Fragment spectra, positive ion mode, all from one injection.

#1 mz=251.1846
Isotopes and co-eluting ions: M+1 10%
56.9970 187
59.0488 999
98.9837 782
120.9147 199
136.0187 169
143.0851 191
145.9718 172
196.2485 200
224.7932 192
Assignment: Composition C12H27O5+; not identified further. A better scan would help confirm this. Much of the strong signal is not assigned to this ion. Elutes at 13.1 min. CE 35.

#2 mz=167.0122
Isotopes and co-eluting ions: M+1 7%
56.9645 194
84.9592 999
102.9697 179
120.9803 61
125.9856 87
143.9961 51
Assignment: Reads as inorganic or metal-containing ion. Estimated probability 0.80. Elutes at 13.1 min. CE 35.

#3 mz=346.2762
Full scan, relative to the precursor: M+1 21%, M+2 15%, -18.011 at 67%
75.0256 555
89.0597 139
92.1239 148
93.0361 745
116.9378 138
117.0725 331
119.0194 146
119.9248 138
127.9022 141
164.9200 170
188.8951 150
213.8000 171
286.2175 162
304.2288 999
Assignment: Formula candidates: C19H40NO2S+ (score 0.26, explains 50%). Neutral losses: C3H6 to 304.2288. Elutes at 13.1 min. CE 35.

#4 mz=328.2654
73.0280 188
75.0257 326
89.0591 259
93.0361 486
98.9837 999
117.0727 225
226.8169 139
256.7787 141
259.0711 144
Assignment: No annotation. The spectrum may be mixed. Elutes at 13.1 min. CE 35.

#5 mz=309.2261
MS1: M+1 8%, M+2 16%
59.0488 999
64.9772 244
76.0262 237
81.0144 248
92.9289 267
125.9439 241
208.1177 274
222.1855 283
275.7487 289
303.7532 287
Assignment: Best ion formula, uncertain: C15H33O6+. A better scan would help confirm this. Much of the strong signal is not assigned to this ion. Elutes at 13.1 min. CE 35.

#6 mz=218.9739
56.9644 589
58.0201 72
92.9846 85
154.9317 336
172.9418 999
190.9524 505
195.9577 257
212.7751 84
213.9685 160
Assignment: Reads as inorganic or metal-containing ion. Estimated probability 0.80. Elutes at 13.1 min. CE 35.

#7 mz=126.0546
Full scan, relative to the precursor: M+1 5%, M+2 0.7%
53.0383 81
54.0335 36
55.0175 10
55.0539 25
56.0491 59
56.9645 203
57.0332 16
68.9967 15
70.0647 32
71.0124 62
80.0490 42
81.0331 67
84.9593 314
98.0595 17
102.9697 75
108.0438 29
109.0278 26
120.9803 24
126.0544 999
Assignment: Likely formula C6H7NO2 ([M+H]+, ion C6H8NO2+). Elutes at 13.1 min. CE 35.

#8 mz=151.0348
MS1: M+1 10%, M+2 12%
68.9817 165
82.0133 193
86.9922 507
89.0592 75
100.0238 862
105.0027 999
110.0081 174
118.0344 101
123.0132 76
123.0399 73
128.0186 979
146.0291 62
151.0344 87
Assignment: Reads as magnesium adduct ion (MgC5H7N2O2+). Estimated probability 0.79. Elutes at 13.1 min. CE 35.

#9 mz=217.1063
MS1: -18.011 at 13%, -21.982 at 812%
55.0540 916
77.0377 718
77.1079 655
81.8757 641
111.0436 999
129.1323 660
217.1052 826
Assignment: Likely formula C10H16O5 ([M+H]+, ion C10H17O5+). A better scan would help confirm this. Estimated probability 0.76. Elutes at 13.1 min. CE 35.
Ranked candidates: 0.30 Lactone G (AA-DEG), O=C1CCCCC(=O)OCCOCCO1 as [M+H]+; 0.12 bis(2-hydroxyethyl) hexanedioate, O=C(CCCCC(=O)OCCO)OCCO as [M+H-H2O]+; 0.58 something else

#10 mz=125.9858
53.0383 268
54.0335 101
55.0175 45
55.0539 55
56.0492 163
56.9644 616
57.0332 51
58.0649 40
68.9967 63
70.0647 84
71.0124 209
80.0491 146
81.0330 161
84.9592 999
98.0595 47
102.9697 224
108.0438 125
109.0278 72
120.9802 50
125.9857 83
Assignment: Reads as calcium adduct ion (CaC3H4NO2+). Estimated probability 0.60. The spectrum may be mixed. Elutes at 13.1 min. CE 35.

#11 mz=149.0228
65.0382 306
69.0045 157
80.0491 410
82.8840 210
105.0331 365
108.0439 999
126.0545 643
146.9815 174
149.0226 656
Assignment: Composition C8H5O3+; not identified further. A better scan would help confirm this. Much of the strong signal is not assigned to this ion. The spectrum may be mixed. Elutes at 13.2 min. CE 35.

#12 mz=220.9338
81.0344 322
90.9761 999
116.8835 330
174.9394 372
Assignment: Reads as inorganic or metal-containing ion. Estimated probability 0.65. Elutes at 13.2 min. CE 35.

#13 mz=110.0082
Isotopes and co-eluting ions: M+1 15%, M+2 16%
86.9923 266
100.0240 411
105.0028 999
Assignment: Reads as magnesium adduct ion (MgC3H4NO2+). Estimated probability 0.96. Elutes at 13.2 min. CE 35.

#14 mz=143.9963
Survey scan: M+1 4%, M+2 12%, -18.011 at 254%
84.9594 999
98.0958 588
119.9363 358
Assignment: Reads as inorganic or metal-containing ion. A better scan would help confirm this. Estimated probability 0.78. Elutes at 13.2 min. CE 35.

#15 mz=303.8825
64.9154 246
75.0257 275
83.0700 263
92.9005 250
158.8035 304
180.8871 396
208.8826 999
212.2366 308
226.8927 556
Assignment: Reads as inorganic or metal-containing ion. Estimated probability 0.65. The spectrum may be mixed. Elutes at 13.2 min. CE 35.

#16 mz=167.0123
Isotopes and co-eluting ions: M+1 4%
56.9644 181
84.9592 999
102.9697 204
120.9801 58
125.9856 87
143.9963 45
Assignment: Reads as inorganic or metal-containing ion. Estimated probability 0.80. Elutes at 13.2 min. CE 35.

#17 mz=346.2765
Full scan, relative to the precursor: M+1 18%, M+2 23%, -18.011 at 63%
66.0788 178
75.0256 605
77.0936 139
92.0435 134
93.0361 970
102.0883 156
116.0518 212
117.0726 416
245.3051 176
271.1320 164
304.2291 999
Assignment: Formula candidates: C19H40NO2S+ (score 0.21, explains 62%). Neutral losses: C3H6 to 304.2291. Elutes at 13.2 min. CE 35.

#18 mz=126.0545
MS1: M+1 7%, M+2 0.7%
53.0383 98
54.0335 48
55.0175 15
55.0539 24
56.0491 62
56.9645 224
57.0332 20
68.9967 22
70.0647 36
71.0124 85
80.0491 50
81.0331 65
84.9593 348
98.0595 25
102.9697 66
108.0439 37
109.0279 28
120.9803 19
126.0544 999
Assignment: Likely formula C6H7NO2 ([M+H]+, ion C6H8NO2+). Elutes at 13.2 min. CE 35.

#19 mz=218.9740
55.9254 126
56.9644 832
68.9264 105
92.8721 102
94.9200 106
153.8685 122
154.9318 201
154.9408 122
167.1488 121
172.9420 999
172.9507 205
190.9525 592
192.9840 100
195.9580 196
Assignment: Reads as inorganic or metal-containing ion. Estimated probability 0.80. Elutes at 13.2 min. CE 35.

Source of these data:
Source: Homo sapiens
MS platform: Obitrap ID-X Tribrid
Run details: decomposition stage: Fresh; clinical group: deceased body donor; material: tibial bone; time: 2-10 days (fresh, pre-placement); method: HILIC, positive ESI, metabolomics
Title: The “ForensOMICS” approach to forensic post-mortem interval estimation: combining metabolomics, lipidomics and proteomics for the analysis human skeletal remains
Accession: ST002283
